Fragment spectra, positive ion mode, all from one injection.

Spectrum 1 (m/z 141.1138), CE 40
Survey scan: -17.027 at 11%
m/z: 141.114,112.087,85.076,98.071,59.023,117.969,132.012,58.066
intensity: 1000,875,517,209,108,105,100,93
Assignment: [M+H]+ of C6H12N4; probably Methenamine, C1N2CN3CN1CN(C2)C3 or a near isomer. Likely class: Diazinanes. Estimated probability 0.88. Eluted at 8.5 min.
Structure candidates for C6H12N4 [M+H]+, most likely first: Methenamine, C1N2CN3CN1CN(C2)C3 (0.44); not listed (0.56)
Peak formulas, by exact mass: 141.114 precursor; 112.087 C5H10N3+ (CH3N lost); 98.071 C4H8N3+ (C2H5N lost); 85.076 C4H9N2+ (C2H4N2 lost); 58.066 C3H8N+ (C3H5N3 lost)

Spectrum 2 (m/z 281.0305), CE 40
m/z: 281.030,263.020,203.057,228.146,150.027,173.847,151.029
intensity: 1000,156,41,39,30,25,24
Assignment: Mass differences fit H2O to 263.020. Candidate ion formulas, none certain: C6H15KN2O6P+ (score 0.59, explains 60%). Top candidate: [M+K]+ of C6H15N2O6P. Eluted at 8.5 min.

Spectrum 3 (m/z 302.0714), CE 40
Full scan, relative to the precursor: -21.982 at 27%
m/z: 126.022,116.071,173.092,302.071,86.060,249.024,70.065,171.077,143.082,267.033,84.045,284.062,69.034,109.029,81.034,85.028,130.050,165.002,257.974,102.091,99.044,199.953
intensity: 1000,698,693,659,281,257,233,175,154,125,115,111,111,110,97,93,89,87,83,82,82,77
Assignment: Mass differences fit H2O to 284.062. Low-mass fragments fit 116.071 C5H10NO2+, 109.029 C6H5O2+, 99.044 C5H7O2+, 86.060 C4H8NO+, 85.028 C4H5O2+, 84.045 C4H6NO+, 81.034 C5H5O+, 70.065 C4H8N+, 69.034 C4H5O+. Commonly read as 70.065 (proline immonium), though other structures fit. Eluted at 8.6 min.

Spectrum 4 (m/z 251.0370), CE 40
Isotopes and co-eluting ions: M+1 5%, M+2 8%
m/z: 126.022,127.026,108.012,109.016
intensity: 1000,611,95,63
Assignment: Ion formula C4H15N2O6S2+; adduct and structure open. This scan alone may not settle the call. Estimated probability 0.97. Eluted at 8.6 min.
Peak formulas, by exact mass: 126.022 C2H8NO3S+ (C2H7NO3S lost); 108.012 C2H6NO2S+ (C2H9NO4S lost)

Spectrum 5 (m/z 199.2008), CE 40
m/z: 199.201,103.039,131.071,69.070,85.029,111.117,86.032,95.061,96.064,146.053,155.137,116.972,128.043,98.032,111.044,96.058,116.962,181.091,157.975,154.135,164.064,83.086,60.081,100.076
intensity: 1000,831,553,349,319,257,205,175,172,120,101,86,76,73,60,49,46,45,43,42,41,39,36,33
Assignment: Not annotated. The spectrum may be mixed. Eluted at 8.5 min.

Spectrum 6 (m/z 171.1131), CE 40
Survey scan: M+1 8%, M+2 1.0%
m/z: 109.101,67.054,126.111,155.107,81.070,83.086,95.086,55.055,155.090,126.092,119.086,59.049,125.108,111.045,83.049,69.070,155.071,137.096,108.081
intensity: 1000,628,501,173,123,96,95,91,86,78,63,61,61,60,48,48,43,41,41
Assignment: Ion formula C8H15N2O2+; adduct and structure open. Eluted at 8.5 min.

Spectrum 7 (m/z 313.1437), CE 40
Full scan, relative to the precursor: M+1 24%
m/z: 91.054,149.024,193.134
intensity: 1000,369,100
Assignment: [M+H]+ of C19H20O4; probably Benzyl butyl phthalate, CCCCOC(=O)c1ccccc1C(=O)OCc1ccccc1 or a near isomer. Likely class: Benzene and substituted derivatives. Estimated probability 0.85. Eluted at 8.6 min.
Structure candidates for C19H20O4 [M+H]+, most likely first: Benzyl butyl phthalate, CCCCOC(=O)c1ccccc1C(=O)OCc1ccccc1 (0.85); not listed (0.15)
Peak formulas, by exact mass: 149.024 C8H5O3+ (C11H16O lost); 91.054 C7H7+

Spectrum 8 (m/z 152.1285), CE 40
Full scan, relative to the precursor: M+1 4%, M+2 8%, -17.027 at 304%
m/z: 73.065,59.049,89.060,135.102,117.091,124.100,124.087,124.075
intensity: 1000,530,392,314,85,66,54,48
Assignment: [M+NH4]+ of C6H14O3; a weak lead is 2-(2-Ethoxyethoxy)ethanol, CCOCCOCCO or something close to it. Likely class: Organooxygen compounds. Estimated probability 0.52. Eluted at 8.5 min.
Structure candidates for C6H14O3 [M+NH4]+, most likely first: 2-(2-Ethoxyethoxy)ethanol, CCOCCOCCO (0.48); not listed (0.52)
Peak formulas, by exact mass: 135.102 C6H15O3+ (NH3 lost); 117.091 C6H13O2+ (H2O + NH3 lost); 89.060 C4H9O2+ (C2H9NO lost); 73.065 C4H9O+ (C2H9NO2 lost); 59.049 C3H7O+ (C3H11NO2 lost)

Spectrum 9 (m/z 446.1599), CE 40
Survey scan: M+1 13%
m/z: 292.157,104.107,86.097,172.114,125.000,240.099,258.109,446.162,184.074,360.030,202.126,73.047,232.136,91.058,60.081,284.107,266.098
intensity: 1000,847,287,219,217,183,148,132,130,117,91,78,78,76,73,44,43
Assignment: Low-mass fragments fit 104.107 C5H14NO+, 86.097 C5H12N+, 60.081 C3H10N+. Commonly read as 104.107 (choline), though other structures fit. Eluted at 8.5 min.

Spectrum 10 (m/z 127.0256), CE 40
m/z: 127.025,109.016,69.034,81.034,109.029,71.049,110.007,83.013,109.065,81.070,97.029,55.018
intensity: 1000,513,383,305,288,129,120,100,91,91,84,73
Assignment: Ion formula C2H8NO3S+; adduct and structure open. The selected precursor is its M+1 isotope peak. The spectrum may be mixed. Eluted at 8.5 min.

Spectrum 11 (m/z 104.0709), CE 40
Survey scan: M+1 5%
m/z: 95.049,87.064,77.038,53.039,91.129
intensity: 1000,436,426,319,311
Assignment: Best ion formula, uncertain: C4H10NO2+. This scan alone may not settle the call. Much of the strong signal is not assigned to this ion. Eluted at 8.5 min.

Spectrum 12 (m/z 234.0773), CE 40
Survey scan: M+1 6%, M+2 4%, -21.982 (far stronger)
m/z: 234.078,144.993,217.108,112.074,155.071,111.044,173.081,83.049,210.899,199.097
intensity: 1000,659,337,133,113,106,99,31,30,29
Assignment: Likely formula C7H17NO4S ([M+Na]+, ion C7H17NNaO4S+). Likely class: Organic sulfonic acids and derivatives. Estimated probability 0.75. Eluted at 8.5 min.
Structure candidates for C7H17NO4S [M+Na]+, most likely first: C[N+](C)(CCO)CCCS(=O)(=O)[O-] (0.35); not listed (0.65)
Peak formulas, by exact mass: 234.078 precursor; 144.993 C3H6NaO3S+ (C4H11NO lost); 112.074 C4H11NNaO+ (C3H6O3S lost); 111.044 C6H7O2+ (CH10NNaO2S lost); 83.049 C5H7O+ (C2H10NNaO3S lost)

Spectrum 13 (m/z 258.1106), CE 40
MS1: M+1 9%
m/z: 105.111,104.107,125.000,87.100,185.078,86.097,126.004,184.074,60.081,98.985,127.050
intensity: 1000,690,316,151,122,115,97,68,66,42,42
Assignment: Ion formula C8H21NO6P+; adduct and structure open. Much of the strong signal is not assigned to this ion. Eluted at 8.5 min.

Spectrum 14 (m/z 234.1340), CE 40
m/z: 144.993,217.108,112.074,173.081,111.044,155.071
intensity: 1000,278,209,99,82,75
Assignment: Ion formula C10H20NO5+; adduct and structure open. The spectrum may be mixed. Eluted at 8.5 min.

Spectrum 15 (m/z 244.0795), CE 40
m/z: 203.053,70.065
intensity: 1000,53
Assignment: Low-mass fragments fit 70.065 C4H8N+. Eluted at 8.6 min.

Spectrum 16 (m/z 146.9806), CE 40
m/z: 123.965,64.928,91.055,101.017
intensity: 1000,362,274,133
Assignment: Likely inorganic or metal-containing ion. Estimated probability 0.65. Eluted at 8.5 min.

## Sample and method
Mass spectrometer: Thermo Q Exactive HF-X Orbitrap
Run details: run type: pooled QC; method: positive ion data-dependent MS/MS; material: Blood (serum); chromatography: HILIC; SeQuant ZIC- pHILIC (150 x 2.1mm,5um)
Dataset: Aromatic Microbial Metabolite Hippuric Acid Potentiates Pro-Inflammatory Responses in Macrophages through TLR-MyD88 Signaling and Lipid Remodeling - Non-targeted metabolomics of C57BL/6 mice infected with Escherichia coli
